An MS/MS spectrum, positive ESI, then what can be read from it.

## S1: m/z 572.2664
strong (>30%): 117.054 [C5H9O3+] 131.070 [C6H11O3+] 193.049 [C10H9O4+] 279.121 [C15H19O5+] 305.099 323.149 [C17H23O6+] 405.151 539.148
medium (5-30%): 59.049 [C3H7O+] 69.070 [C5H9+] 103.075 [C5H11O2+] 117.090 [C6H13O2+] 149.024 [C8H5O3+] 149.039 171.005 182.897 255.085 [C12H15O6+] 283.081 [C13H15O7+] 289.069 [C15H13O6+] 306.104 310.685 321.974 351.144 373.121 386.043 406.156 511.272 540.153
Interpretation: Ion C27H42NO12+, likely [M+NH4]+ of C27H38O12; structure open. A better scan would help confirm this. (p = 0.73). Retention time: 14.2 min.

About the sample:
Source given for the study: environmental samples
Instrument: LTQ Orbitrap Elite
Preparation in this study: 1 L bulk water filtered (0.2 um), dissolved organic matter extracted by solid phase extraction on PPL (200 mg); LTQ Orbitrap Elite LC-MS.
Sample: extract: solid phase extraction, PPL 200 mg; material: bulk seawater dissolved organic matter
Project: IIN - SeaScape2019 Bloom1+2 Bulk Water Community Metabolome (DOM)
